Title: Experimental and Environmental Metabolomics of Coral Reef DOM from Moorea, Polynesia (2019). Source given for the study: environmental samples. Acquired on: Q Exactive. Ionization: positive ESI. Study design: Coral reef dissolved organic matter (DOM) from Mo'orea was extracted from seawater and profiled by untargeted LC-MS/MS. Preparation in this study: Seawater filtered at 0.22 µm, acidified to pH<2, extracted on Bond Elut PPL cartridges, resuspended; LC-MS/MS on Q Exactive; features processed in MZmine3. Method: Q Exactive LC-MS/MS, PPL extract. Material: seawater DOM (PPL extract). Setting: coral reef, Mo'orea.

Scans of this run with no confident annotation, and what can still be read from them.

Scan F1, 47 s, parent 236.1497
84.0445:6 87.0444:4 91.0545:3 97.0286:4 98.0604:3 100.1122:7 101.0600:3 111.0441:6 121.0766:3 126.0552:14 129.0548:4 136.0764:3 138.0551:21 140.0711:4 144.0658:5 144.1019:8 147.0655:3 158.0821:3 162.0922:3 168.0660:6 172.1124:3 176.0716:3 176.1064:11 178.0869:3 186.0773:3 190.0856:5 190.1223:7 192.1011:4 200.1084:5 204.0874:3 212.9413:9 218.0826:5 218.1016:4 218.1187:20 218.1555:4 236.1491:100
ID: Composition C10H22NO5+; not identified further. A better scan would help confirm this.

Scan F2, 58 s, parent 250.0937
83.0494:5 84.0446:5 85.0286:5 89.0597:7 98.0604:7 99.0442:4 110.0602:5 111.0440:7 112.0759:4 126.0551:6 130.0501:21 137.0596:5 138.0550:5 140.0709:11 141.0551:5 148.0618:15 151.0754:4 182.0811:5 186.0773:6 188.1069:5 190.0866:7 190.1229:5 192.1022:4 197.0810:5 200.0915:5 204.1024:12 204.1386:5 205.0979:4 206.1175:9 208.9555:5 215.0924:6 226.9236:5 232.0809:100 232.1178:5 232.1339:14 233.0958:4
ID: Tentative composition C10H12N5O3+. This ion alone may not settle the call.

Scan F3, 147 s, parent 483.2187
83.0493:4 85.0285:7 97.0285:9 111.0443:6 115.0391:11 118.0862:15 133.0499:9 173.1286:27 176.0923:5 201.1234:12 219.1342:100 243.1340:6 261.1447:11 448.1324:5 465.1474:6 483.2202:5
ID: Formula candidates: C19H35N2O12+ (86% of fragment height). Under C19H35N2O12+: main product ions: 261.1447 C11H21N2O5+, 243.1340 C11H19N2O4+, 219.1342 C9H19N2O4+, 201.1234 C9H17N2O3+, 176.0923 C7H14NO4+, 173.1286 C8H17N2O2+, 133.0499 C5H9O4+, 118.0862 C5H12NO2+, 115.0391 C5H7O3+, 111.0443 C6H7O2+, 97.0285 C5H5O2+, 85.0285 C4H5O2+, 83.0493 C5H7O+.

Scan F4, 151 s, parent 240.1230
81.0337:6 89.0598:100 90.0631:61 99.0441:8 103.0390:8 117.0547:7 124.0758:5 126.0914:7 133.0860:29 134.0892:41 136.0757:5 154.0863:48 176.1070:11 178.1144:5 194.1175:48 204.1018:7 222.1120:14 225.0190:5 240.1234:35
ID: C12H18NO4+; most likely C12H17NO4 as [M+H]+. No structure assigned. (p = 0.85).
Peak formulas, by exact mass: m/z 81.0337 C5H5O+ | m/z 89.0598 C4H9O2+ | m/z 99.0441 C5H7O2+ | m/z 103.0390 C4H7O3+ | m/z 117.0547 C5H9O3+ | m/z 124.0758 C7H10NO+ | m/z 126.0914 C7H12NO+ | m/z 133.0860 C6H13O3+ | m/z 136.0757 C8H10NO+ | m/z 154.0863 C8H12NO2+ (C4H6O2 lost) | m/z 176.1070 C11H14NO+ (CH2O2 + H2O lost) | m/z 194.1175 C11H16NO2+ (CH2O2 lost) | m/z 204.1018 C12H14NO2+ (2 H2O lost) | m/z 222.1120 C12H16NO3+ (H2O lost) | m/z 240.1234 C12H18NO4+ precursor

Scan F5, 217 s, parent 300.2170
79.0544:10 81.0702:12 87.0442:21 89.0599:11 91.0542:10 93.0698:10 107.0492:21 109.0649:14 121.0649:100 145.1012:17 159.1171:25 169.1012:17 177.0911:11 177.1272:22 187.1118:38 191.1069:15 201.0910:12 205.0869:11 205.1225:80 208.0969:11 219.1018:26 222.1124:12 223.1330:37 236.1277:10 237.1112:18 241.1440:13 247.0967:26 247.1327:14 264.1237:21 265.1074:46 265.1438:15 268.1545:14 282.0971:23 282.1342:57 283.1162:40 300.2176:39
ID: Tentative composition C16H30NO4+. (p = 0.81).
Peak formulas, by exact mass: m/z 79.0544 C6H7+ | m/z 81.0702 C6H9+ | m/z 87.0442 C4H7O2+ | m/z 91.0542 C7H7+ | m/z 93.0698 C7H9+ | m/z 107.0492 C7H7O+ | m/z 109.0649 C7H9O+ | m/z 121.0649 C8H9O+ | m/z 145.1012 C11H13+ | m/z 159.1171 C12H15+ | m/z 169.1012 C13H13+ | m/z 187.1118 C13H15O+ | m/z 205.1225 C13H17O2+ (C3H13NO2 lost) | m/z 223.1330 C13H19O3+ (C3H11NO lost) | m/z 241.1440 C13H21O4+ (C3H9N lost) | m/z 300.2176 C16H30NO4+ precursor

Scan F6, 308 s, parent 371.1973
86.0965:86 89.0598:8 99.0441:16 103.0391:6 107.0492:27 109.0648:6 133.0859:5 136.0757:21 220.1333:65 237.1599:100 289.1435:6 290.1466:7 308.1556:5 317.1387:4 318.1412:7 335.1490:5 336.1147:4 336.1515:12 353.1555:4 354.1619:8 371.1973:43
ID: Small ions: 136.0757 C8H10NO+, 133.0859 C6H13O3+, 109.0648 C7H9O+, 107.0492 C7H7O+, 103.0391 C4H7O3+, 99.0441 C5H7O2+, 89.0598 C4H9O2+, 86.0965 C5H12N+. Formula candidates: C21H27N2O4+ (71% of fragment height).

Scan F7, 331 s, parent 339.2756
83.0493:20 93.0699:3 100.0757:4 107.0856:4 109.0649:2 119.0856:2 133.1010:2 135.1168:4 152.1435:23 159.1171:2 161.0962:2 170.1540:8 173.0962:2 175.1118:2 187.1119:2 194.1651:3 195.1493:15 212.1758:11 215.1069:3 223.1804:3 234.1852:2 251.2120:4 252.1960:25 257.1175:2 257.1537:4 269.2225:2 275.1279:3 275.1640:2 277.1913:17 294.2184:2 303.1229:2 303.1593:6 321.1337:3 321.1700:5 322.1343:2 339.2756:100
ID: Small ions: 170.1540 C10H20NO+, 159.1171 C12H15+, 152.1435 C10H18N+, 135.1168 C10H15+, 133.1010 C10H13+, 119.0856 C9H11+, 109.0649 C7H9O+, 107.0856 C8H11+, 100.0757 C5H10NO+, 93.0699 C7H9+, 83.0493 C5H7O+. Formula candidates: C18H35N4O2+ (70% of fragment height).

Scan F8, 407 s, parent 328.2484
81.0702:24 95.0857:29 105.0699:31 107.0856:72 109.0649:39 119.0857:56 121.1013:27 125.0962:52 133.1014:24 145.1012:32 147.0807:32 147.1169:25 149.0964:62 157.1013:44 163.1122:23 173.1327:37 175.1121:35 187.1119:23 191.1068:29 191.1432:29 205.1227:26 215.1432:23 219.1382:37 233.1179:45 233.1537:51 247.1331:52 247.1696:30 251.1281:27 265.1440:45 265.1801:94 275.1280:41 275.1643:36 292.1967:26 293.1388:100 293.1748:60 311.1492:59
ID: Tentative composition C18H34NO4+. (p = 0.57).
Peak formulas, by exact mass: m/z 81.0702 C6H9+ | m/z 95.0857 C7H11+ | m/z 105.0699 C8H9+ | m/z 107.0856 C8H11+ | m/z 109.0649 C7H9O+ | m/z 119.0857 C9H11+ | m/z 121.1013 C9H13+ | m/z 125.0962 C8H13O+ | m/z 133.1014 C10H13+ | m/z 145.1012 C11H13+ | m/z 147.0807 C10H11O+ | m/z 147.1169 C11H15+ | m/z 149.0964 C10H13O+ | m/z 157.1013 C12H13+ | m/z 163.1122 C11H15O+ | m/z 173.1327 C13H17+ | m/z 175.1121 C12H15O+ | m/z 215.1432 C15H19O+ | m/z 233.1537 C15H21O2+ (C3H13NO2 lost) | m/z 247.1696 C16H23O2+ (C2H11NO2 lost) | m/z 265.1801 C16H25O3+ (C2H9NO lost)

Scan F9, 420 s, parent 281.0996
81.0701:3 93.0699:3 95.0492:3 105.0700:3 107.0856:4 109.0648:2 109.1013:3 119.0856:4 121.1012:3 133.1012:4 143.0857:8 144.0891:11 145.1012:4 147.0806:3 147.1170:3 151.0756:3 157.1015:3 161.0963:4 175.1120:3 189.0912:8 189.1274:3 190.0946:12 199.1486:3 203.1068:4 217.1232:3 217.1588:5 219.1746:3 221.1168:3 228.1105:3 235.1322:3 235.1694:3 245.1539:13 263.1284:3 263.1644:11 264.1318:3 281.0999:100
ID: Tentative composition C12H18NaO6+. This ion alone may not settle the call.

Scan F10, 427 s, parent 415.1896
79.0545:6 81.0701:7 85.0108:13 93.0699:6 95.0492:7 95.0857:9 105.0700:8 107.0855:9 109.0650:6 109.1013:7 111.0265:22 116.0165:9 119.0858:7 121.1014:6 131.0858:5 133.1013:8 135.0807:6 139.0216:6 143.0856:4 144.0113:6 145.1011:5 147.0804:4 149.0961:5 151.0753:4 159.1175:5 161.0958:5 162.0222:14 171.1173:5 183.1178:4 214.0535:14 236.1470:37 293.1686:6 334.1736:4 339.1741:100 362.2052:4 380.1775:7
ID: Formula candidates: C19H31N2O6S+ (100% of fragment height). Under C19H31N2O6S+: main product ions: 339.1741 C17H27N2O3S+, 293.1686 C16H25N2OS+, 236.1470 C14H22NS+, 214.0535 C9H12NO3S+, 183.1178 C14H15+, 171.1173 C13H15+, 162.0222 C5H8NO3S+, 161.0958 C11H13O+, 159.1175 C12H15+, 151.0753 C9H11O2+, 149.0961 C10H13O+, 147.0804 C10H11O+, 145.1011 C11H13+, 144.0113 C5H6NO2S+, 143.0856 C11H11+, 139.0216 C7H7OS+, 135.0807 C9H11O+, 133.1013 C10H13+, 131.0858 C10H11+, 121.1014 C9H13+, 119.0858 C9H11+, 116.0165 C4H6NOS+, 111.0265 C6H7S+, 109.1013 C8H13+, 109.0650 C7H9O+, 107.0855 C8H11+, 105.0700 C8H9+, 95.0857 C7H11+, 95.0492 C6H7O+, 93.0699 C7H9+, 85.0108 C4H5S+, 81.0701 C6H9+, 79.0545 C6H7+.

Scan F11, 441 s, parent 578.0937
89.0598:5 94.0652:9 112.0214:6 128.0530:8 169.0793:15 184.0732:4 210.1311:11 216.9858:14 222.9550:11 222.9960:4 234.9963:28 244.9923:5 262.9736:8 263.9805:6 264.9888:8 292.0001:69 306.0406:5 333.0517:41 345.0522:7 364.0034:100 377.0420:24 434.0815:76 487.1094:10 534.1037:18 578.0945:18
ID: Mass differences fit CO2 to 534.1037. Small ions: 94.0652 C6H8N+, 89.0598 C4H9O2+.

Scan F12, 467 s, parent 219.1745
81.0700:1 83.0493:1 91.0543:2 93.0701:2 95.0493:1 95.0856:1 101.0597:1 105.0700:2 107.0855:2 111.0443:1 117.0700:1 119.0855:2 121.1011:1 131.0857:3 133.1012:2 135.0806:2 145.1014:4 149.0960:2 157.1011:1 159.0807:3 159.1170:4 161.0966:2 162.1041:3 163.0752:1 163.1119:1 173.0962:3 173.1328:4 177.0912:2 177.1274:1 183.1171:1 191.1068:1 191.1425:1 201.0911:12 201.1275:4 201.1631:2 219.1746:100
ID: Composition C15H23O+; not identified further. (p = 1.00).
Peak formulas, by exact mass: m/z 81.0700 C6H9+ | m/z 83.0493 C5H7O+ | m/z 91.0543 C7H7+ | m/z 93.0701 C7H9+ | m/z 95.0493 C6H7O+ | m/z 95.0856 C7H11+ | m/z 105.0700 C8H9+ | m/z 107.0855 C8H11+ | m/z 117.0700 C9H9+ | m/z 119.0855 C9H11+ | m/z 121.1011 C9H13+ (C6H10O lost) | m/z 131.0857 C10H11+ (C5H12O lost) | m/z 133.1012 C10H13+ (C5H10O lost) | m/z 135.0806 C9H11O+ (C6H12 lost) | m/z 145.1014 C11H13+ (C4H10O lost) | m/z 149.0960 C10H13O+ (C5H10 lost) | m/z 157.1011 C12H13+ (C3H10O lost) | m/z 159.1170 C12H15+ (C3H8O lost) | m/z 161.0966 C11H13O+ (C4H10 lost) | m/z 162.1041 C11H14O+• | m/z 163.1119 C11H15O+ (C4H8 lost) | m/z 173.1328 C13H17+ (C2H6O lost) | m/z 177.1274 C12H17O+ (C3H6 lost) | m/z 191.1425 C13H19O+ (C2H4 lost) | m/z 201.1631 C15H21+ (H2O lost) | m/z 219.1746 C15H23O+ precursor

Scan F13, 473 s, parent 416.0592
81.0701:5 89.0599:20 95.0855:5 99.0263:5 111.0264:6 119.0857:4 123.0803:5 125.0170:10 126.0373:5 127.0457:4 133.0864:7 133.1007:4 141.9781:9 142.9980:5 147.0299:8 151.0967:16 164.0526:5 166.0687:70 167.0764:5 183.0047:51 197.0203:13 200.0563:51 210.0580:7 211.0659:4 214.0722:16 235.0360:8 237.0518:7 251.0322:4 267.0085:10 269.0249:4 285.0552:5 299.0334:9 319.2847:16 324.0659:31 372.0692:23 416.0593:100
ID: Mass differences fit CO2 to 372.0692. Small ions: 151.0967 C6H15O4+, 142.9980 C5H3O5+, 133.0864 C6H13O3+, 123.0803 C8H11O+, 119.0857 C9H11+, 95.0855 C7H11+, 89.0599 C4H9O2+, 81.0701 C6H9+.

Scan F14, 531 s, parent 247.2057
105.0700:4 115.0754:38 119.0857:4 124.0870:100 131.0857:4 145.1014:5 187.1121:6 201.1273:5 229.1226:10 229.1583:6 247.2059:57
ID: Composition C17H27O+; not identified further. A better scan would help confirm this.

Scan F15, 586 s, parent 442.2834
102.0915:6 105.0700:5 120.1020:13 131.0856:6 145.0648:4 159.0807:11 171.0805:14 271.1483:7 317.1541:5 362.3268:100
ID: Tentative composition C20H44NO7S+. This ion alone may not settle the call. (p = 0.72).
Peak formulas, by exact mass: m/z 102.0915 C5H12NO+ | m/z 105.0700 C8H9+ | m/z 120.1020 C5H14NO2+ | m/z 131.0856 C10H11+ | m/z 145.0648 C10H9O+ | m/z 159.0807 C11H11O+ | m/z 171.0805 C12H11O+ | m/z 362.3268 C20H44NO4+ (SO3 lost)

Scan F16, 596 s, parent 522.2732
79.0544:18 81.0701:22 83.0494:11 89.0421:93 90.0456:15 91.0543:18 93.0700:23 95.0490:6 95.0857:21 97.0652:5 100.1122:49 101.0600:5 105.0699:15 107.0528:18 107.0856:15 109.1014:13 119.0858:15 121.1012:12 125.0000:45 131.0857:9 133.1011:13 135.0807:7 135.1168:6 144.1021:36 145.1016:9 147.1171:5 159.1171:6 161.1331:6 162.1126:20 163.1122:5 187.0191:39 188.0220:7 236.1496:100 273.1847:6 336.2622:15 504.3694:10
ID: Small ions: 162.1126 C7H16NO3+, 161.1331 C12H17+, 159.1171 C12H15+, 147.1171 C11H15+, 145.1016 C11H13+, 144.1021 C7H14NO2+, 135.1168 C10H15+, 135.0807 C9H11O+, 133.1011 C10H13+, 131.0857 C10H11+, 121.1012 C9H13+, 119.0858 C9H11+, 109.1014 C8H13+, 107.0856 C8H11+, 105.0699 C8H9+, 101.0600 C5H9O2+, 100.1122 C6H14N+, 97.0652 C6H9O+, 95.0857 C7H11+, 95.0490 C6H7O+, 93.0700 C7H9+, 91.0543 C7H7+, 83.0494 C5H7O+, 81.0701 C6H9+, 79.0544 C6H7+.

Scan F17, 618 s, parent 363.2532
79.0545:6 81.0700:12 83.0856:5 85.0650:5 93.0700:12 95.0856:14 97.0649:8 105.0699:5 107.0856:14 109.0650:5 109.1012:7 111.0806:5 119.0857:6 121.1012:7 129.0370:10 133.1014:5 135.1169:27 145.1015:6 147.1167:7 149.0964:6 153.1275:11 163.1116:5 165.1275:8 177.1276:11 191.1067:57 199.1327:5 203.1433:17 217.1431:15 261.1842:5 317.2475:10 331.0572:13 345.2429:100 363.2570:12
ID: Composition C22H35O4+; not identified further. A better scan would help confirm this. (p = 0.96).
Peak formulas, by exact mass: m/z 79.0545 C6H7+ | m/z 81.0700 C6H9+ | m/z 83.0856 C6H11+ | m/z 85.0650 C5H9O+ | m/z 93.0700 C7H9+ | m/z 95.0856 C7H11+ | m/z 97.0649 C6H9O+ | m/z 105.0699 C8H9+ | m/z 107.0856 C8H11+ | m/z 109.0650 C7H9O+ | m/z 109.1012 C8H13+ | m/z 111.0806 C7H11O+ | m/z 119.0857 C9H11+ | m/z 121.1012 C9H13+ | m/z 133.1014 C10H13+ | m/z 135.1169 C10H15+ | m/z 145.1015 C11H13+ | m/z 147.1167 C11H15+ | m/z 149.0964 C10H13O+ | m/z 153.1275 C10H17O+ | m/z 163.1116 C11H15O+ | m/z 165.1275 C11H17O+ | m/z 177.1276 C12H17O+ | m/z 191.1067 C12H15O2+ | m/z 199.1327 C11H19O3+ | m/z 203.1433 C14H19O+ | m/z 217.1431 C11H21O4+ | m/z 261.1842 C17H25O2+ | m/z 317.2475 C21H33O2+ (CH2O2 lost) | m/z 345.2429 C22H33O3+ (H2O lost) | m/z 363.2570 C22H35O4+ precursor

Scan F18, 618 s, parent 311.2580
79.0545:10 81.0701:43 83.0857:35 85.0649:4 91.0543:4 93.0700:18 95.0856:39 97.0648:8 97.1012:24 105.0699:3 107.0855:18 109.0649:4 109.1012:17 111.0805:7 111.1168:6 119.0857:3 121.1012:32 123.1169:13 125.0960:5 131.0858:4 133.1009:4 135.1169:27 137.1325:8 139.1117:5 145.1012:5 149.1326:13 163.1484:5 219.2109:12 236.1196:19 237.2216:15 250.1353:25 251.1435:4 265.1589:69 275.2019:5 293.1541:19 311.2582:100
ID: Composition C19H35O3+; not identified further. (p = 0.99).
Peak formulas, by exact mass: m/z 79.0545 C6H7+ | m/z 81.0701 C6H9+ | m/z 83.0857 C6H11+ | m/z 85.0649 C5H9O+ | m/z 91.0543 C7H7+ | m/z 93.0700 C7H9+ | m/z 95.0856 C7H11+ | m/z 97.0648 C6H9O+ | m/z 97.1012 C7H13+ | m/z 105.0699 C8H9+ | m/z 107.0855 C8H11+ | m/z 109.0649 C7H9O+ | m/z 109.1012 C8H13+ | m/z 111.0805 C7H11O+ | m/z 111.1168 C8H15+ | m/z 119.0857 C9H11+ | m/z 121.1012 C9H13+ | m/z 123.1169 C9H15+ | m/z 125.0960 C8H13O+ | m/z 131.0858 C10H11+ | m/z 133.1009 C10H13+ | m/z 135.1169 C10H15+ | m/z 137.1325 C10H17+ | m/z 139.1117 C9H15O+ | m/z 145.1012 C11H13+ | m/z 149.1326 C11H17+ | m/z 163.1484 C12H19+ | m/z 219.2109 C16H27+ (C3H8O3 lost) | m/z 237.2216 C16H29O+ (C3H6O2 lost) | m/z 311.2582 C19H35O3+ precursor
